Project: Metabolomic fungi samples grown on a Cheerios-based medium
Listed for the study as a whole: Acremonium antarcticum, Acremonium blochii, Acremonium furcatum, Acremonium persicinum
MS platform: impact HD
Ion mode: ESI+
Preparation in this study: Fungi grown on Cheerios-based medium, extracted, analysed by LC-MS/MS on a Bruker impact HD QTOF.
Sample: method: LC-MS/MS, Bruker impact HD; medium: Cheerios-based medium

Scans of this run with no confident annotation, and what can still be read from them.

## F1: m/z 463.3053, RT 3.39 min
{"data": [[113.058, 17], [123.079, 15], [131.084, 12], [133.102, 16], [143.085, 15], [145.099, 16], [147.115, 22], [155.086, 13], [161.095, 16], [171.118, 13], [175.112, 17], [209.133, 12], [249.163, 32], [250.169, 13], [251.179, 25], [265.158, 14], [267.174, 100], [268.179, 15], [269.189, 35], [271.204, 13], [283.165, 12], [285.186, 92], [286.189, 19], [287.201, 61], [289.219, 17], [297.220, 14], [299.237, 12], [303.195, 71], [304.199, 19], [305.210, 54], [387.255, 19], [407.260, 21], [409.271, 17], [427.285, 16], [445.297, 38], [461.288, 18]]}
C27H43O6+; most likely C27H42O6 as [M+H]+. No structure assigned.

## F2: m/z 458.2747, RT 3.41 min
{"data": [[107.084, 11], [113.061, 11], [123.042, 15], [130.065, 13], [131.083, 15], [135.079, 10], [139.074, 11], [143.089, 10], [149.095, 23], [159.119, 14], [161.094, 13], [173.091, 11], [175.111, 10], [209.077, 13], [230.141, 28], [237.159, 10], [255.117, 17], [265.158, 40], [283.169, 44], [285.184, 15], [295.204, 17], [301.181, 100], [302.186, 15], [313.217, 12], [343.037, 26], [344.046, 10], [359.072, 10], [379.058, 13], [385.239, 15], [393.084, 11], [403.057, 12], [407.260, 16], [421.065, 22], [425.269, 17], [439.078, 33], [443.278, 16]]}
Composition C23H40NO8+; not identified further. A better scan would help confirm this. Some main peaks are unassigned, so the spectrum may be mixed.

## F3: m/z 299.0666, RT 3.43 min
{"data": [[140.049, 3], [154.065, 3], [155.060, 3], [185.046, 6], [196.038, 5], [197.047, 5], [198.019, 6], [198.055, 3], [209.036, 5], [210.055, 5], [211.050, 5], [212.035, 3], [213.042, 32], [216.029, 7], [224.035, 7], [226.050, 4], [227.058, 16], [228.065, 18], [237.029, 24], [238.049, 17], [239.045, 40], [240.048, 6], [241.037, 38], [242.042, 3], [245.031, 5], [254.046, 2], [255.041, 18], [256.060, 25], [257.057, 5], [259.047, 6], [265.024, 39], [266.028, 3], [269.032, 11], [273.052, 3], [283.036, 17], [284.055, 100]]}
Best ion formula, uncertain: C15H11N2O5+. A better scan would help confirm this.
Candidates for C15H10N2O5 [M+H]+, with the chance of each: 10% Carboxyexfoliazone, CC(=O)Nc1cc2nc3cc(C(=O)O)ccc3oc-2cc1=O; 8% methyl 2-amino-9-formyl-3-oxophenoxazine-1-carboxylate, COC(=O)c1c2nc3c(C=O)cccc3oc-2cc(=O)c1N; 82% other
Peak formulas, by exact mass: 210.055 C13H8NO2+ (loss of C2H3NO3); 211.050 C12H7N2O2+ (loss of C3H4O3); 213.042 C12H7NO3+•; 216.029 C11H6NO4+ (loss of C4H5NO); 227.058 C13H9NO3+•; 228.065 C13H10NO3+ (loss of C2HNO2); 238.049 C14H8NO3+ (loss of CH3NO2); 239.045 C13H7N2O3+ (loss of C2H4O2); 241.037 C13H7NO4+•; 256.060 C14H10NO4+ (loss of HNCO)

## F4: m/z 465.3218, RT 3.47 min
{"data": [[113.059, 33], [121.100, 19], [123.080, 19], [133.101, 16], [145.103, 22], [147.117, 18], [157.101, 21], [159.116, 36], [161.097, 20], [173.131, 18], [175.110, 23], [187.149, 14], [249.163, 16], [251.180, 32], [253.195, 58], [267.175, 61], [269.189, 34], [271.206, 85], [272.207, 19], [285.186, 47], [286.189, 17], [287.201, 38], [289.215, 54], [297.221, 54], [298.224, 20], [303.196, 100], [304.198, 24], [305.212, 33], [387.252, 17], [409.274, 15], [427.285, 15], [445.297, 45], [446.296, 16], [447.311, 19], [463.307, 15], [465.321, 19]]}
Best ion formula, uncertain: C27H45O6+.

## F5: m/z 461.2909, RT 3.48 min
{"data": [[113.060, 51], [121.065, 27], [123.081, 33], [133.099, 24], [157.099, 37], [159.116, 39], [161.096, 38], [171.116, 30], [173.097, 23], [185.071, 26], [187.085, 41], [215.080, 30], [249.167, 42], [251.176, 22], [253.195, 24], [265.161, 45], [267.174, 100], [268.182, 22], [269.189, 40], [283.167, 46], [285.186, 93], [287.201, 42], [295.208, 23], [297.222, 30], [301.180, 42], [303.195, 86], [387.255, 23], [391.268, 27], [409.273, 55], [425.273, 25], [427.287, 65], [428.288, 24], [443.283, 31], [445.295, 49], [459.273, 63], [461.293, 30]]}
Best ion formula, uncertain: C27H41O6+.

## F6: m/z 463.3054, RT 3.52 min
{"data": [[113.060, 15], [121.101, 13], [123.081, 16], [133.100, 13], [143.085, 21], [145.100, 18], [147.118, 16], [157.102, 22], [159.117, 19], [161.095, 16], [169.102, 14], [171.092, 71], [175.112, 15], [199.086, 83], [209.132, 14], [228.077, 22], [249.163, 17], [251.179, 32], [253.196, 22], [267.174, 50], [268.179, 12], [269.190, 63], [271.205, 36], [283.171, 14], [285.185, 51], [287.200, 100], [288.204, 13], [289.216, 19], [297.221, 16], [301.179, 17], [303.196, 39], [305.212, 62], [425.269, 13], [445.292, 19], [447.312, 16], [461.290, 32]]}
C27H43O6+; most likely C27H42O6 as [M+H]+. No structure assigned.

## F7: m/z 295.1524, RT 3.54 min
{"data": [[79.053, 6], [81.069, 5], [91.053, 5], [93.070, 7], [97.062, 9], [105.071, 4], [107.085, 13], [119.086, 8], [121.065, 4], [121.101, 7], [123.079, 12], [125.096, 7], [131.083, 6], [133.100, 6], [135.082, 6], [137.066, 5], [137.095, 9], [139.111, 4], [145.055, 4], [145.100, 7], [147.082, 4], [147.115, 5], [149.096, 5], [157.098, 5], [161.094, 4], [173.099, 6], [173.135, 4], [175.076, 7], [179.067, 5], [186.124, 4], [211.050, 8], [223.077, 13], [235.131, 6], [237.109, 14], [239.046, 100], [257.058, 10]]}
Fragments with one fitting formula: 125.096 C8H13O+, 121.101 C9H13+, 119.086 C9H11+, 107.085 C8H11+. No confident formula. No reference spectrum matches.

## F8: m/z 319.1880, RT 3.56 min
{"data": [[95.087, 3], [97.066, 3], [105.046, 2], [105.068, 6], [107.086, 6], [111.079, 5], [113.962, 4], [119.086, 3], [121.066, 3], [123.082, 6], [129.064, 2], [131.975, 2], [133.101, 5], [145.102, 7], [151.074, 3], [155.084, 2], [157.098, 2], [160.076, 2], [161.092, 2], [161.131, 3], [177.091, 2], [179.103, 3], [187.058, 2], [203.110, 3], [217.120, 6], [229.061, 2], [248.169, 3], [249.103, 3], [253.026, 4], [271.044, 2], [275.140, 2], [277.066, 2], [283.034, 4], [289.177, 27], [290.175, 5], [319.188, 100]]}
Best ion formula, uncertain: C17H28NaO4+.
Peak formulas, by exact mass: 111.079 C7H11O+; 119.086 C9H11+; 133.101 C10H13+ (loss of C7H15NaO4); 145.102 C11H13+ (loss of C6H15NaO4); 151.074 C9H11O2+ (loss of C8H17NaO2); 177.091 C11H13O2+ (loss of C6H15NaO2); 179.103 C9H16NaO2+ (loss of C8H12O2); 217.120 C12H18NaO2+ (loss of C5H10O2); 289.177 C16H26NaO3+ (loss of CH2O); 319.188 C17H28NaO4+ precursor

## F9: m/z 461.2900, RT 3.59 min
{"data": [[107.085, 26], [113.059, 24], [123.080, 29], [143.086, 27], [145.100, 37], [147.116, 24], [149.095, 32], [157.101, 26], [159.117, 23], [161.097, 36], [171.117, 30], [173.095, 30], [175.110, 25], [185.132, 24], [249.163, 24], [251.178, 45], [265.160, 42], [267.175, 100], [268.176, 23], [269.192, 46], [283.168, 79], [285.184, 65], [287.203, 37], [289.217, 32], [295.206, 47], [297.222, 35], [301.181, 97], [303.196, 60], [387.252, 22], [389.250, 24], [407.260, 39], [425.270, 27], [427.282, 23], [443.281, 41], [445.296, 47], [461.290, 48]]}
Composition C27H41O6+; not identified further.

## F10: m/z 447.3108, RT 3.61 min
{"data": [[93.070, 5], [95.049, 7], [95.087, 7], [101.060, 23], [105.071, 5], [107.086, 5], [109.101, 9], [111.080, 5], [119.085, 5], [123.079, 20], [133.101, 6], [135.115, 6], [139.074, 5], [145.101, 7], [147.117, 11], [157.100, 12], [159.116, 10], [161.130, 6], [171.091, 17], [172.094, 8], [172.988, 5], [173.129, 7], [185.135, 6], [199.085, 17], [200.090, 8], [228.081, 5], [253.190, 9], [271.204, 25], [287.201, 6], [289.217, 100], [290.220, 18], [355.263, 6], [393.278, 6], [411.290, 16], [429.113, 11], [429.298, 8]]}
Composition C27H43O5+; not identified further.

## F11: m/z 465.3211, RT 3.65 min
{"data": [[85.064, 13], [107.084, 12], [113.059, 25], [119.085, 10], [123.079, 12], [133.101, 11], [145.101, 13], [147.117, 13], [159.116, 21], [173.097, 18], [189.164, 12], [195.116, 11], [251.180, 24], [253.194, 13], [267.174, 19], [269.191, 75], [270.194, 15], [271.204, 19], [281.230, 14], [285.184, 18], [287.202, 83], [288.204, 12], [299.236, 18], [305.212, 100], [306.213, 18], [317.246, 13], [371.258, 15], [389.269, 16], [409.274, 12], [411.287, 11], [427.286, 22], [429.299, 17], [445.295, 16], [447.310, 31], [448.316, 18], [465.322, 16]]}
C27H45O6+; most likely C27H44O6 as [M+H]+. No structure assigned.

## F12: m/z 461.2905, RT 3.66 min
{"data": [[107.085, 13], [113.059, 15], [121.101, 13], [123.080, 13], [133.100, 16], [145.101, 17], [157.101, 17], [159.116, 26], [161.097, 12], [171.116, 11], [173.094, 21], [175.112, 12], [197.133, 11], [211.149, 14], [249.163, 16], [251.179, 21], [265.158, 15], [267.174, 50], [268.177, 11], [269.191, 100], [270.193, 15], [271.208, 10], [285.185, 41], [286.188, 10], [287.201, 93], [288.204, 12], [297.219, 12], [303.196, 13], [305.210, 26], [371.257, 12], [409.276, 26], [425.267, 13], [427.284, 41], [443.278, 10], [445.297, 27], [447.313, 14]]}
Best ion formula, uncertain: C27H41O6+. Class: Steroids and steroid derivatives.
Peak formulas, by exact mass: 107.085 C8H11+; 113.059 C6H9O2+; 121.101 C9H13+; 133.100 C10H13+; 145.101 C11H13+; 157.101 C12H13+; 159.116 C12H15+; 161.097 C11H13O+; 171.116 C13H15+; 175.112 C12H15O+; 197.133 C15H17+; 249.163 C19H21+; 251.179 C19H23+; 267.174 C19H23O+ (loss of C8H18O5); 287.201 C19H27O2+ (loss of C8H14O4); 305.210 C19H29O3+ (loss of C8H12O3); 371.257 C24H35O3+ (loss of C3H6O3); 425.267 C27H37O4+ (loss of 2 H2O); 443.278 C27H39O5+ (loss of H2O)

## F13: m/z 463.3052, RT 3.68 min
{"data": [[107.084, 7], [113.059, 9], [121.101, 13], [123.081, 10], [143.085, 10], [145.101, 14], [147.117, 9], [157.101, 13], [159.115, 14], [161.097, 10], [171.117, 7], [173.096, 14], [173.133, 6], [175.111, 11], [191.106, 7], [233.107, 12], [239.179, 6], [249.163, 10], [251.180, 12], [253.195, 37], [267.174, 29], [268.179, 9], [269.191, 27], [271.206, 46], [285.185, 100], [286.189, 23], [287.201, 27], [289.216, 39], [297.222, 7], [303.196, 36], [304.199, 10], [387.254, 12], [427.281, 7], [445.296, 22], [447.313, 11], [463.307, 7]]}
C27H43O6+; most likely C27H42O6 as [M+H]+. No structure assigned.
Peak formulas, by exact mass: 113.059 C6H9O2+; 121.101 C9H13+; 143.085 C11H11+; 145.101 C11H13+; 147.117 C11H15+; 157.101 C12H13+; 161.097 C11H13O+; 171.117 C13H15+; 173.096 C12H13O+; 173.133 C13H17+; 175.111 C12H15O+; 191.106 C12H15O2+; 239.179 C18H23+; 249.163 C19H21+; 253.195 C19H25+; 271.206 C19H27O+ (loss of C8H16O5); 285.185 C19H25O2+ (loss of C8H18O4); 287.201 C19H27O2+ (loss of C8H16O4); 289.216 C19H29O2+ (loss of C8H14O4); 297.222 C21H29O+ (loss of C6H14O5); 303.196 C19H27O3+ (loss of C8H16O3); 463.307 C27H43O6+ precursor

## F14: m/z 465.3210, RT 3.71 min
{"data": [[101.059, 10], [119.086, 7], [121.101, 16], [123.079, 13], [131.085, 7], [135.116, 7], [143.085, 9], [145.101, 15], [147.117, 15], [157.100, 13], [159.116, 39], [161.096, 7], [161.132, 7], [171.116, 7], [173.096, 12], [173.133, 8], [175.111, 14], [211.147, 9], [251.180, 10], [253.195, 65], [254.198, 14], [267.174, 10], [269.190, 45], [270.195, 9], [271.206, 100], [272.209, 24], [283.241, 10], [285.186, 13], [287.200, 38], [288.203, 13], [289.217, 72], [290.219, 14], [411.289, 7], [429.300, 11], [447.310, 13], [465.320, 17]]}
Best ion formula, uncertain: C27H45O6+.
Peak formulas, by exact mass: 101.059 C5H9O2+; 119.086 C9H11+; 121.101 C9H13+; 131.085 C10H11+; 135.116 C10H15+; 143.085 C11H11+; 145.101 C11H13+; 147.117 C11H15+; 157.100 C12H13+; 159.116 C12H15+; 161.096 C11H13O+; 161.132 C12H17+; 171.116 C13H15+; 173.096 C12H13O+; 173.133 C13H17+; 175.111 C12H15O+; 211.147 C16H19+; 253.195 C19H25+; 271.206 C19H27O+ (loss of C8H18O5); 283.241 C21H31+ (loss of C6H14O6); 287.200 C19H27O2+ (loss of C8H18O4); 411.289 C27H39O3+ (loss of 3 H2O); 429.300 C27H41O4+ (loss of 2 H2O); 447.310 C27H43O5+ (loss of H2O); 465.320 C27H45O6+ precursor

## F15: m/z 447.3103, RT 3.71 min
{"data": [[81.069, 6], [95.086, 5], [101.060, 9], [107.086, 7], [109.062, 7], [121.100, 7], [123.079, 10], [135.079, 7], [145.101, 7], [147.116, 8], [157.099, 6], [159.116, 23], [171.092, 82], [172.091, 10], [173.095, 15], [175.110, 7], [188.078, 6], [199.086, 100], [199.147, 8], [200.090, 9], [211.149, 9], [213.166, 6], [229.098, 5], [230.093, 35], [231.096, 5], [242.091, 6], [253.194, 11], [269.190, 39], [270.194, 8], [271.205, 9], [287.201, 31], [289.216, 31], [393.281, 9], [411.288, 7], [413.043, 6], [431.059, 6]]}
Best ion formula, uncertain: C27H43O5+.

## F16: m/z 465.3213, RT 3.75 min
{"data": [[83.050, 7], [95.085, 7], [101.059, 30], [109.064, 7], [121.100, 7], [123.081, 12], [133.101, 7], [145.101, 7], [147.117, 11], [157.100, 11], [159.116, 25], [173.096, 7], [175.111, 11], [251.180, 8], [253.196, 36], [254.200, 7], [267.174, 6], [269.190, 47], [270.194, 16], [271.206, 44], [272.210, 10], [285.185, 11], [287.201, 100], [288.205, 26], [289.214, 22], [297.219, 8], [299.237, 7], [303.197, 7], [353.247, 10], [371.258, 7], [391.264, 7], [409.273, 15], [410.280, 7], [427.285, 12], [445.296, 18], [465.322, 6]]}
Best ion formula, uncertain: C27H45O6+.
